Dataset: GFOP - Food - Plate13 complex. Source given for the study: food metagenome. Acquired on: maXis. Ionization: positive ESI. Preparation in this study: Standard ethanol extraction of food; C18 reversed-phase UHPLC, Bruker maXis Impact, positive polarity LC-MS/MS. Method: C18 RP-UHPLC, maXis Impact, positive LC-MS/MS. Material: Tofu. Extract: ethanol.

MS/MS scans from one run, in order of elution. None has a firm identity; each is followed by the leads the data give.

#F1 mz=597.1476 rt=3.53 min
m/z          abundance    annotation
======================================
119.049      3
147.043      7
175.039      32           C10H7O3+
176.042      4
181.051      9            C9H9O4+
207.065      100          C11H11O4+
208.069      11
Assignment: Tentative composition C26H29O16+.

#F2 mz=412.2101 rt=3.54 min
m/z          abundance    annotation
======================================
86.097       7            C5H12N+
104.106      18           C5H14NO+
109.101      4
125.000      5            C2H6O4P+
184.074      88           C5H15NO4P+
203.066      4
229.150      6
255.066      100
394.197      4            C17H33NO7P+ loss of H2O
412.209      17           C17H35NO8P+ (precursor)
Assignment: Ion formula C17H35NO8P+; adduct and structure open.

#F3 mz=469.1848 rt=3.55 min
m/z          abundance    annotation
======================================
86.098       4
120.081      11           C8H10N+
129.105      5
151.039      3
191.082      100          C10H11N2O2+
192.085      9
289.120      4            C15H17N2O4+ loss of C6H12O6
307.129      51           C15H19N2O5+ loss of C6H10O5
308.134      10
325.142      20           C20H21O4+ loss of CH8N2O6
Assignment: Tentative composition C21H29N2O10+.

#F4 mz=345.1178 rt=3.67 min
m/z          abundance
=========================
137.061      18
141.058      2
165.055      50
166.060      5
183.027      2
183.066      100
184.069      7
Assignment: Mass differences fit C6H10O5 to 183.066, C6H12O6 to 165.055.

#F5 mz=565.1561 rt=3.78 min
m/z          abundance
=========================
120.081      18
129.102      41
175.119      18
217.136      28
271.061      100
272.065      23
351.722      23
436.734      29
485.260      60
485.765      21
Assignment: Small ions: 120.081 C8H10N+.

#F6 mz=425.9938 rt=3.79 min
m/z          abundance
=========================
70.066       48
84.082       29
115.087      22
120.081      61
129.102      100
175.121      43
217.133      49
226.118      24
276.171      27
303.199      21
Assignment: Small ions: 120.081 C8H10N+, 115.087 C5H11N2O+.

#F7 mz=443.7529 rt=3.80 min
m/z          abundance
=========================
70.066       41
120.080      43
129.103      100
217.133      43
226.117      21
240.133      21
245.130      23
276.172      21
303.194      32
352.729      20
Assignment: Small ions: 129.103 C6H13N2O+, 120.080 C8H10N+.

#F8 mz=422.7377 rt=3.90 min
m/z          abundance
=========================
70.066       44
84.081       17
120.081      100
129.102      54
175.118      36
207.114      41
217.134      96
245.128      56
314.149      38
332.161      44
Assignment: Small ions: 120.081 C8H10N+, 84.081 C5H10N+, 70.066 C4H8N+.

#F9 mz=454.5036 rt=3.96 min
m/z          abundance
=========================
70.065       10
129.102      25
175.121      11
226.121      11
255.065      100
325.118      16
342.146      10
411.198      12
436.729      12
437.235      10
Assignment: Small ions: 70.065 C4H8N+.

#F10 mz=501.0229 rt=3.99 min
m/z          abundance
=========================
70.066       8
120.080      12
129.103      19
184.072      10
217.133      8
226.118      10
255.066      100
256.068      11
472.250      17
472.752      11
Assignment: Small ions: 129.103 C6H13N2O+, 70.066 C4H8N+.

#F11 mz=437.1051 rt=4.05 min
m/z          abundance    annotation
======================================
127.038      18
149.022      14
153.019      74           C7H5O4+
271.062      11
272.062      16
273.074      100          C13H14NaO5+ loss of C5H8O6
274.080      15
311.074      100          C12H16NaO8+ loss of C6H6O3
312.074      12
437.106      24           C18H22NaO11+ (precursor)
Assignment: Tentative composition C18H22NaO11+.

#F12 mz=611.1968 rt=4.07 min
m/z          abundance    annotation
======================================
85.029       5            C4H5O2+
129.054      4            C6H9O3+
153.018      15           C7H5O4+
177.055      9            C10H9O3+
179.034      3
195.028      6            C9H7O5+
263.055      5            C13H11O6+
301.071      2
303.086      100          C16H15O6+
304.090      18
Assignment: [M+H]+ of C28H34O15; a weak lead is Hesperidin, COc1ccc(C2CC(=O)c3c(O)cc(OC4OC(COC5OC(C)C(O)C(O)C5O)C(O)C(O)C4O)cc3O2)cc1O or something close to it.
Ranked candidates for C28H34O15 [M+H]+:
  52% Hesperidin, COc1ccc(C2CC(=O)c3c(O)cc(OC4OC(COC5OC(C)C(O)C(O)C5O)C(O)C(O)C4O)cc3O2)cc1O
  15% Neohesperidin, COc1ccc(C2CC(=O)c3c(O)cc(OC4OC(CO)C(O)C(O)C4OC4OC(C)C(O)C(O)C4O)cc3O2)cc1O
  33% something else

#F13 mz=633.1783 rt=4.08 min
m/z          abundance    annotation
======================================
153.019      3            C7H5O4+
303.087      10           C16H15O6+
304.089      4
325.071      4            C18H13O6+
331.099      18           C21H15O4+
377.054      3            C8H18NaO15+
476.114      3            C17H25NaO14+•
483.112      5
631.160      18
633.178      100          C28H34NaO15+ (precursor)
Assignment: Ion formula C28H34NaO15+; adduct and structure open.

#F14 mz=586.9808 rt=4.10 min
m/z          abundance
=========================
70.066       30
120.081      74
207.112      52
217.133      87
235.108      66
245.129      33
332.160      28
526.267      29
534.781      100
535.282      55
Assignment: Small ions: 120.081 C8H10N+, 70.066 C4H8N+.

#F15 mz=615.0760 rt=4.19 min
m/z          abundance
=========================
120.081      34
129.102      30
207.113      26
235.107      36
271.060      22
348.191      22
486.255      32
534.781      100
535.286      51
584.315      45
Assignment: Small ions: 120.081 C8H10N+.

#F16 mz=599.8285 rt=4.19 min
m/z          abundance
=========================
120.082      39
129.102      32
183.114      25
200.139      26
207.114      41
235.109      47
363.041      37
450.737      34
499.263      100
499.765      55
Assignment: Small ions: 120.082 C8H10N+.

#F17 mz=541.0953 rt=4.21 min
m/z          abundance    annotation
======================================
271.060      96           C15H11O5+
272.064      21
293.042      100          C15H10NaO5+
294.047      16
345.029      18
363.038      28
364.043      6
455.094      13           C21H20NaO10+ loss of C3H2O3
497.107      8            C23H22NaO11+ loss of CO2
541.095      33           C24H22NaO13+ (precursor)
Assignment: Likely Malonylgenistin, O=C(O)CC(=O)OCC1OC(Oc2cc(O)c3c(=O)c(-c4ccc(O)cc4)coc3c2)C(O)C(O)C1O or a close isomer (C24H22O13, [M+Na]+).
Ranked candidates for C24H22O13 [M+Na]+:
  23% Malonylgenistin, O=C(O)CC(=O)OCC1OC(Oc2cc(O)c3c(=O)c(-c4ccc(O)cc4)coc3c2)C(O)C(O)C1O
  16% O=C(O)CC(=O)OCC1OC(Oc2cc(O)c3c(=O)cc(-c4ccc(O)cc4)oc3c2)C(O)C(O)C1O
  61% something else

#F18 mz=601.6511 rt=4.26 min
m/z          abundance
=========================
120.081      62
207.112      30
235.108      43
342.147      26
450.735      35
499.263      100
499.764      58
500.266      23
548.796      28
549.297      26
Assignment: Small ions: 120.081 C8H10N+.

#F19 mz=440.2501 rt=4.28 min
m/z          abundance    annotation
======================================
85.029       65           C4H5O2+
97.029       75           C5H5O2+
115.039      71           C5H7O3+
127.039      96           C6H7O3+
133.050      70           C5H9O4+
145.050      100          C6H9O4+
249.029      79
291.038      45
333.080      58
347.138      73
Assignment: [M+NH4]+ of C19H34O10; a weak lead is 1-Octen-3-yl primeveroside, C=CC(CCCCC)OC1OC(COC2OCC(O)C(O)C2O)C(O)C(O)C1O or something close to it.

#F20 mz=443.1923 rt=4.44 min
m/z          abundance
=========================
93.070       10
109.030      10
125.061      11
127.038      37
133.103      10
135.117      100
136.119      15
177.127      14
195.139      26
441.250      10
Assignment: Small ions: 135.117 C10H15+, 93.070 C7H9+.

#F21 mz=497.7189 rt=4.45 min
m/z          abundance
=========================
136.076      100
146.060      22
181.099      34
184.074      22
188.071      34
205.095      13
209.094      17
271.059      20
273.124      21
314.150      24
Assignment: Small ions: 136.076 C8H10NO+.

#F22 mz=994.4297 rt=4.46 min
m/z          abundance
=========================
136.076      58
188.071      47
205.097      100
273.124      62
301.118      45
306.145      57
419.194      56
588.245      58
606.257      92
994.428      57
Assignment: Not annotated.

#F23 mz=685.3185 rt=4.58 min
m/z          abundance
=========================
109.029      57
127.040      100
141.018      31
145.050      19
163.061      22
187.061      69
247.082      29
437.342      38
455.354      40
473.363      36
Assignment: Small ions: 127.040 C6H7O3+, 109.029 C6H5O2+.

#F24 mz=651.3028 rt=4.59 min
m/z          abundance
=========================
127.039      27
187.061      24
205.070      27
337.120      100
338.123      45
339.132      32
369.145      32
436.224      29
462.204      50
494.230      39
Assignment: No confident match or formula.

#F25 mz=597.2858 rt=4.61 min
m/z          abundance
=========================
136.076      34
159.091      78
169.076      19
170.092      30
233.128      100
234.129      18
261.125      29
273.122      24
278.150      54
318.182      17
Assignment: Small ions: 170.092 C7H12N3O2+, 159.091 C10H11N2+, 136.076 C8H10NO+.

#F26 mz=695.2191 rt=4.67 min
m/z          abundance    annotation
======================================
127.039      100          C6H7O3+
131.047      17
145.047      12
187.059      12
245.080      10           C14H13O4+
247.083      10           C10H15O7+
423.081      14
433.132      9
441.093      10
497.086      23
Assignment: Ion C32H39O17+, likely [M+H]+ of C32H38O17; structure open. Another ion of the same compound would help confirm this.

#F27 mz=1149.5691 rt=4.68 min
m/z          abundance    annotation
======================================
127.039      18           C6H7O3+
141.018      20           C6H5O4+
163.061      18           C6H11O5+
187.061      39           C8H11O5+
205.071      100          C8H13O6+
247.082      26           C10H15O7+
421.347      42           C30H45O+
439.358      66           C30H47O2+
440.361      21
457.367      37           C30H49O3+
Assignment: [M+H]+ of C55H88O25; a weak lead is CC(=O)OC1C(OC2OC(C)C(O)C(O)C2O)C(C)(C)CC2C3=CCC4C5(C)CCC(OC6OC(C(=O)O)C(O)C(OC7OC(CO)C(O)C7O)C6OC6OC(CO)C(O)C(O)C6O)C(C)(C)C5CCC4(C)C3(C)CC(O)C21CO or something close to it.

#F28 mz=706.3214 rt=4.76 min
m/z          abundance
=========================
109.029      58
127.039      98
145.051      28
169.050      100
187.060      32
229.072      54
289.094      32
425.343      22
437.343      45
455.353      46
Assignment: Small ions: 127.039 C6H7O3+, 109.029 C6H5O2+.

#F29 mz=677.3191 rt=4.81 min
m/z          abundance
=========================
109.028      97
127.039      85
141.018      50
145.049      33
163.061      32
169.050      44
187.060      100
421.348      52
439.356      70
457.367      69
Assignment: Unassigned.

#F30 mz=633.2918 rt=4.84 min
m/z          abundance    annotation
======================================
337.119      72           C19H17N2O4+
338.125      42           C16H20NO7+
339.134      100          C19H19N2O4+
340.139      24
369.145      18           C20H21N2O5+
371.160      35           C20H23N2O5+
460.188      31           C26H26N3O5+ loss of C8H15NO3
478.196      34           C26H28N3O6+ loss of C8H13NO2
479.203      18
601.264      30           C33H37N4O7+ loss of CH4O
Assignment: Tentatively C=CC1=C(C)C(Cc2[nH]c(C3c4[nH]c(CC5NC(=O)C(C)=C5CCO)c(C)c4C(=O)C3C(=O)OC)c(CCC(=O)O)c2C)NC1=O (C34H40N4O8, [M+H]+).
Ranked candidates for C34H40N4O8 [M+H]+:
  66% C=CC1=C(C)C(Cc2[nH]c(C3c4[nH]c(CC5NC(=O)C(C)=C5CCO)c(C)c4C(=O)C3C(=O)OC)c(CCC(=O)O)c2C)NC1=O
  34% something else

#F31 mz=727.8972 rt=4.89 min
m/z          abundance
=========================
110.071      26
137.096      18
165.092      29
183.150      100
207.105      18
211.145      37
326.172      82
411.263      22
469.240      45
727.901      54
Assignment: Small ions: 165.092 C10H13O2+, 110.071 C5H8N3+.

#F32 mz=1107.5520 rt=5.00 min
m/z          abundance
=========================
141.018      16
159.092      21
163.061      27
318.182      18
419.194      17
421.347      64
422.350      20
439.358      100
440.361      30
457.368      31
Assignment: Small ions: 159.092 C10H11N2+.

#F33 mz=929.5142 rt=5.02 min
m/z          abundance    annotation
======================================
141.018      20           C6H5O4+
147.065      12           C6H11O4+
207.174      19           C14H23O+
233.191      14           C16H25O+
421.347      47           C30H45O+
422.351      16
439.358      100          C30H47O2+
440.361      31
457.369      77           C30H49O3+
458.371      23
Assignment: Ion C47H77O18+, likely [M+H]+ of C47H76O18; structure open.
Ranked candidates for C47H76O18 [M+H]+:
  28% CC1OC(OC2C(OC3C(OC4CCC5(C)C(CCC6(C)C5CC=C5C7CC(C)(CO)CC(O)C7(C)CCC56C)C4(C)CO)OC(C(=O)O)C(O)C3O)OCC(O)C2O)C(O)C(O)C1O
  3% CC1OC(OC2C(OC3C(OC4CCC5(C)C(CCC6(C)C5CC=C5C7CC(C)(C)C(O)C(O)C7(C)CCC56C)C4(C)CO)OC(C(=O)O)C(O)C3O)OCC(O)C2O)C(O)C(O)C1O
  69% something else

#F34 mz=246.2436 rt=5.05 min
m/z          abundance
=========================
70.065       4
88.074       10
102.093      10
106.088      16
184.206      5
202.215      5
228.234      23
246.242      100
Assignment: Ion formula C14H32NO2+; adduct and structure open. This scan alone may not settle the call.
